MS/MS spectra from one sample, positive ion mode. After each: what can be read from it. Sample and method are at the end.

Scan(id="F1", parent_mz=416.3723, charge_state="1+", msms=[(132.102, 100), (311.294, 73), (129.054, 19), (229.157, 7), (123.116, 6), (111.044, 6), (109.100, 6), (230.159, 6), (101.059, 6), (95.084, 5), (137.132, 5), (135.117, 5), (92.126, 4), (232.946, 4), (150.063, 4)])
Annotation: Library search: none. Formula: undetermined. Fragments with one fitting formula: 137.132 C10H17+, 132.102 C6H14NO2+, 129.054 C6H9O3+, 123.116 C9H15+, 111.044 C6H7O2+, 109.100 C8H13+. Eluted at 31.6 min.

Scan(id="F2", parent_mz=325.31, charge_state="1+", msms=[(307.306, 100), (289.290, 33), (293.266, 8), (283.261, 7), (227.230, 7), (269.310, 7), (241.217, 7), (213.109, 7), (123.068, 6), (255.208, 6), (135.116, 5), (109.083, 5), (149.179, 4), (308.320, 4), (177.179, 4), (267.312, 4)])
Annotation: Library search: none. Formula: undetermined. Eluted at 31.8 min.

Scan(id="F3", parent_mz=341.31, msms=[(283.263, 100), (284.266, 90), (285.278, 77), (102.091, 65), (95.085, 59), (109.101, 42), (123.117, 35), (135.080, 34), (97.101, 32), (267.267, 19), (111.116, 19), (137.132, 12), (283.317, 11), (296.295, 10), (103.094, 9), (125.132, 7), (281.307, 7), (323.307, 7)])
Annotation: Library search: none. Formula: undetermined. Fragments with one fitting formula: 137.132 C10H17+, 135.080 C9H11O+, 125.132 C9H17+, 123.117 C9H15+, 111.116 C8H15+, 109.101 C8H13+, 102.091 C5H12NO+, 97.101 C7H13+, 95.085 C7H11+. Eluted at 31.9 min.

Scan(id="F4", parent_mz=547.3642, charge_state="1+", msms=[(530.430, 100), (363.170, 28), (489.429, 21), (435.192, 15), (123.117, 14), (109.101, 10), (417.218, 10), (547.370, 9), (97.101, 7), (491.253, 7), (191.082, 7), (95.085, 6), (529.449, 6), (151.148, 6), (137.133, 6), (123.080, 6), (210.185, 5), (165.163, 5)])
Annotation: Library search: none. Formula: undetermined. Fragments with one fitting formula: 151.148 C11H19+, 137.133 C10H17+, 123.117 C9H15+, 123.080 C8H11O+, 109.101 C8H13+, 97.101 C7H13+, 95.085 C7H11+. Eluted at 32.1 min.

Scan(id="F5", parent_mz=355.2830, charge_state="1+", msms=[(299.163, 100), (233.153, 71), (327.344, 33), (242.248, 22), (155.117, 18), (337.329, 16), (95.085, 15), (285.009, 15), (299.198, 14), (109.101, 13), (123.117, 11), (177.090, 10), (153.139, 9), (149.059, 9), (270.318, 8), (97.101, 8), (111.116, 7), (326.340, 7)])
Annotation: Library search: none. Formula: undetermined. Fragments with one fitting formula: 153.139 C9H17N2+, 123.117 C9H15+, 111.116 C8H15+, 109.101 C8H13+, 97.101 C7H13+, 95.085 C7H11+. Eluted at 32.2 min.

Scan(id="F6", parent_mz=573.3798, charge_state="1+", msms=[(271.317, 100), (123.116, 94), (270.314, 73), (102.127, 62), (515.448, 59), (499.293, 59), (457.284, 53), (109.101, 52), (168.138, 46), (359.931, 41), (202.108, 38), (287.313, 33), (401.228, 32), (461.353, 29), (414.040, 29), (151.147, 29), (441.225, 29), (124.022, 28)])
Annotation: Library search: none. Formula: undetermined. Fragments with one fitting formula: 168.138 C10H18NO+, 151.147 C11H19+, 123.116 C9H15+, 109.101 C8H13+, 102.127 C6H16N+. Eluted at 32.2 min.

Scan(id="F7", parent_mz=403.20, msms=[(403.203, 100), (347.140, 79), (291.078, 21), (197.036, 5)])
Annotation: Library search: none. Formula: undetermined. Eluted at 32.3 min.

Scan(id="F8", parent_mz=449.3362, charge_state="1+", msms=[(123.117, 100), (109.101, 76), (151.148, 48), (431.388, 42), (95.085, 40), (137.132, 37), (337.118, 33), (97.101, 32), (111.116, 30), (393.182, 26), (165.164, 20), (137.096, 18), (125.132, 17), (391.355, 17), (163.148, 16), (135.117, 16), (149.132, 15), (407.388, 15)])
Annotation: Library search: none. Formula: undetermined. Fragments with one fitting formula: 165.164 C12H21+, 163.148 C12H19+, 151.148 C11H19+, 149.132 C11H17+, 137.132 C10H17+, 137.096 C9H13O+, 135.117 C10H15+, 125.132 C9H17+, 123.117 C9H15+, 111.116 C8H15+, 109.101 C8H13+, 97.101 C7H13+, 95.085 C7H11+. Eluted at 32.3 min.

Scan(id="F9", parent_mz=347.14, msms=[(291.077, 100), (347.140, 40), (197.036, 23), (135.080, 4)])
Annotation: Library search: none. Formula: undetermined. Eluted at 32.6 min.

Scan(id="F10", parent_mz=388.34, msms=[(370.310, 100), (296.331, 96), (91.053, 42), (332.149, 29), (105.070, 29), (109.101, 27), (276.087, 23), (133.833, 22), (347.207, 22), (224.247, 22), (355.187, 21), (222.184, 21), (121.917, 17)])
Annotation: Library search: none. Formula: undetermined. Fragments with one fitting formula: 109.101 C8H13+, 105.070 C8H9+, 91.053 C7H7+. Eluted at 32.7 min.

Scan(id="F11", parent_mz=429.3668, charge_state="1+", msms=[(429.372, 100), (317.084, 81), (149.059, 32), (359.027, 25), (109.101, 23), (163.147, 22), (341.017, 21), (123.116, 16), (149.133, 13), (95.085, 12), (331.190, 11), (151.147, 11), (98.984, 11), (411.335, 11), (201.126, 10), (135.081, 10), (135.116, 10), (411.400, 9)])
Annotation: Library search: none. Formula: undetermined. Fragments with one fitting formula: 163.147 C12H19+, 151.147 C11H19+, 149.133 C11H17+, 135.116 C10H15+, 135.081 C9H11O+, 123.116 C9H15+, 109.101 C8H13+, 95.085 C7H11+. Eluted at 32.7 min.

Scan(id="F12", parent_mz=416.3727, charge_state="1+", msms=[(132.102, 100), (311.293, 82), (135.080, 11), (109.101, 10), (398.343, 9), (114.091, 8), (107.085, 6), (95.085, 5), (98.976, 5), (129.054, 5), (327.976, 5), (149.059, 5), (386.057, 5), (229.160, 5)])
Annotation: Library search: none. Formula: undetermined. Fragments with one fitting formula: 135.080 C9H11O+, 132.102 C6H14NO2+, 129.054 C6H9O3+, 114.091 C6H12NO+, 109.101 C8H13+, 107.085 C8H11+, 95.085 C7H11+. Eluted at 32.8 min.

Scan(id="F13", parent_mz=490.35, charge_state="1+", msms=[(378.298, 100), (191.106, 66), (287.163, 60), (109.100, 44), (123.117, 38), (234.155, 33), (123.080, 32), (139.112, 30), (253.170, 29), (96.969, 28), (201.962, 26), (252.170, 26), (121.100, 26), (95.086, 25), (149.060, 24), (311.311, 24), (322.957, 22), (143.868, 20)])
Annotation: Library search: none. Formula: undetermined. Fragments with one fitting formula: 139.112 C9H15O+, 123.117 C9H15+, 123.080 C8H11O+, 121.100 C9H13+, 109.100 C8H13+, 95.086 C7H11+. Eluted at 32.9 min.

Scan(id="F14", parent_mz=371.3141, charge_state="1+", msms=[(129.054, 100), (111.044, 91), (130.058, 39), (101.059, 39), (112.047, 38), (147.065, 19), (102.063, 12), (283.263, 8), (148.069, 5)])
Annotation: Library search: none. Formula: undetermined. Fragments with one fitting formula: 129.054 C6H9O3+, 111.044 C6H7O2+, 101.059 C5H9O2+. Eluted at 33.2 min.

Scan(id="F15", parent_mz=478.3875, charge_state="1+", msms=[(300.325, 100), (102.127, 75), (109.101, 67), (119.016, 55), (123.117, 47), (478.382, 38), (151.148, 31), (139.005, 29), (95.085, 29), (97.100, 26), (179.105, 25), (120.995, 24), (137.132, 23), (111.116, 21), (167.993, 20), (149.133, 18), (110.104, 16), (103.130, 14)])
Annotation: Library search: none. Formula: undetermined. Fragments with one fitting formula: 151.148 C11H19+, 149.133 C11H17+, 137.132 C10H17+, 123.117 C9H15+, 111.116 C8H15+, 109.101 C8H13+, 102.127 C6H16N+, 97.100 C7H13+, 95.085 C7H11+. Eluted at 33.3 min.

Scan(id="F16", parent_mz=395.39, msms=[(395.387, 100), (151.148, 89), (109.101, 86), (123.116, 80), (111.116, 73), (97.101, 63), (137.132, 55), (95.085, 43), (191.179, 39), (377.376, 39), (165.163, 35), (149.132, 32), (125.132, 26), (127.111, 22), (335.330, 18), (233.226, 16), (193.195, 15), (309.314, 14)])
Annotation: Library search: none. Formula: undetermined. Fragments with one fitting formula: 165.163 C12H21+, 151.148 C11H19+, 149.132 C11H17+, 137.132 C10H17+, 127.111 C8H15O+, 125.132 C9H17+, 123.116 C9H15+, 111.116 C8H15+, 109.101 C8H13+, 97.101 C7H13+, 95.085 C7H11+. Eluted at 33.4 min.

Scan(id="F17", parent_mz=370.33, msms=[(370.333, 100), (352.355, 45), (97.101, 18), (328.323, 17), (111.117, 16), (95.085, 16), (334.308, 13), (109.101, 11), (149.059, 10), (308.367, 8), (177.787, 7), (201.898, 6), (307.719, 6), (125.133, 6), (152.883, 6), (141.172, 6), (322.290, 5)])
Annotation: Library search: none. Formula: undetermined. Fragments with one fitting formula: 111.117 C8H15+, 109.101 C8H13+, 97.101 C7H13+, 95.085 C7H11+. Eluted at 33.6 min.

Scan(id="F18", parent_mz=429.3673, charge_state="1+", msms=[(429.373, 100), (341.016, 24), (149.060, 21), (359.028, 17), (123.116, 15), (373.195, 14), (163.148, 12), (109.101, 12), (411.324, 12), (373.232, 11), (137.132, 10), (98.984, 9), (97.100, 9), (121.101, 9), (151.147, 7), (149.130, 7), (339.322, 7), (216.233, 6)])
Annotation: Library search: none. Formula: undetermined. Fragments with one fitting formula: 163.148 C12H19+, 151.147 C11H19+, 137.132 C10H17+, 123.116 C9H15+, 121.101 C9H13+, 109.101 C8H13+, 97.100 C7H13+. Eluted at 33.8 min.

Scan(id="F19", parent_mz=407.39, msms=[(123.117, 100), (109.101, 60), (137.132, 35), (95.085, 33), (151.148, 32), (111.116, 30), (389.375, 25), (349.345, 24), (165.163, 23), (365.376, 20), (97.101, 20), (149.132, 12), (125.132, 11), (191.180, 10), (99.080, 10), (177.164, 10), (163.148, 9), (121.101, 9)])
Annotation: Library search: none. Formula: undetermined. Fragments with one fitting formula: 165.163 C12H21+, 163.148 C12H19+, 151.148 C11H19+, 149.132 C11H17+, 137.132 C10H17+, 125.132 C9H17+, 123.117 C9H15+, 121.101 C9H13+, 111.116 C8H15+, 109.101 C8H13+, 99.080 C6H11O+, 97.101 C7H13+, 95.085 C7H11+. Eluted at 33.9 min.

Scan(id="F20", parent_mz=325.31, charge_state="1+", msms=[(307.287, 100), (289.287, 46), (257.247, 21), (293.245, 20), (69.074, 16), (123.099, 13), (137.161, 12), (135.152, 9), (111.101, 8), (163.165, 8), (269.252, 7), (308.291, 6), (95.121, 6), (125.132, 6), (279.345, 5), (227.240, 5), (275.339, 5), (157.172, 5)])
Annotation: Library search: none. Formula: undetermined. Fragments with one fitting formula: 125.132 C9H17+. Eluted at 34.1 min.

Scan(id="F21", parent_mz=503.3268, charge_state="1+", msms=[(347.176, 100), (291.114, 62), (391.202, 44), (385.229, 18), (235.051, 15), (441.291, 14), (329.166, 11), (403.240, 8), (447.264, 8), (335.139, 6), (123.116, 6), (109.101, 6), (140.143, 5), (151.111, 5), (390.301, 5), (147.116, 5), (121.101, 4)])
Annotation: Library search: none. Formula: undetermined. Fragments with one fitting formula: 140.143 C9H18N+, 123.116 C9H15+, 109.101 C8H13+. Eluted at 34.1 min.

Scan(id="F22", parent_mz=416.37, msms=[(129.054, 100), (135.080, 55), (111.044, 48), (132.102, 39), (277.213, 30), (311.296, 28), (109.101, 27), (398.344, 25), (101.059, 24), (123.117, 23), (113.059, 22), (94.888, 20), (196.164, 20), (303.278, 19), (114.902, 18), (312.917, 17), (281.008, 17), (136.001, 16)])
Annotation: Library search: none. Formula: undetermined. Fragments with one fitting formula: 135.080 C9H11O+, 132.102 C6H14NO2+, 129.054 C6H9O3+, 123.117 C9H15+, 111.044 C6H7O2+, 109.101 C8H13+. Eluted at 34.2 min.

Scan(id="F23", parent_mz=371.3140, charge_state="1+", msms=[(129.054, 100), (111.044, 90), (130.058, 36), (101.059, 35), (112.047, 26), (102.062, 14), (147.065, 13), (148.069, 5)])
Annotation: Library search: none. Formula: undetermined. Fragments with one fitting formula: 129.054 C6H9O3+, 111.044 C6H7O2+. Eluted at 34.3 min.

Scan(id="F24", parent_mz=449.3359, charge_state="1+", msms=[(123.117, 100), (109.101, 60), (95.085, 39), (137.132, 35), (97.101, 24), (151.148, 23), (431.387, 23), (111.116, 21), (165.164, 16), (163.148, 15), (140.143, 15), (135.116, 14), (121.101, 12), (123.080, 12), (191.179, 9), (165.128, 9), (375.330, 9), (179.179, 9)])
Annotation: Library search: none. Formula: undetermined. Fragments with one fitting formula: 165.128 C11H17O+, 163.148 C12H19+, 151.148 C11H19+, 140.143 C9H18N+, 137.132 C10H17+, 135.116 C10H15+, 123.117 C9H15+, 123.080 C8H11O+, 121.101 C9H13+, 111.116 C8H15+, 109.101 C8H13+, 97.101 C7H13+, 95.085 C7H11+. Eluted at 34.4 min.

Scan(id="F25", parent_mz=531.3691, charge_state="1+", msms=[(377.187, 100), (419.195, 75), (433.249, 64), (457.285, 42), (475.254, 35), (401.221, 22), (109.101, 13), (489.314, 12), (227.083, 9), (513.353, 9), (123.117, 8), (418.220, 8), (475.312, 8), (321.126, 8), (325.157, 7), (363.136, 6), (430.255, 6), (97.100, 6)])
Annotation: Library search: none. Formula: undetermined. Fragments with one fitting formula: 123.117 C9H15+, 109.101 C8H13+, 97.100 C7H13+. Eluted at 34.5 min.

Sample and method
Source: Homo sapiens
MS platform: LTQ Orbitrap Velos
Sample metadata: method: lipidomics, positive mode, HSS T3 column, LTQ Orbitrap Velos; treatment: icMERS-CoV infection; extract: MPLEx chloroform phase (lipids); material: primary human microvascular endothelial cells; time: 36 h
Dataset: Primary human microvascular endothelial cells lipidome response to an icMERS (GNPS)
Keywords: omics, lipidomics, MERS-CoV
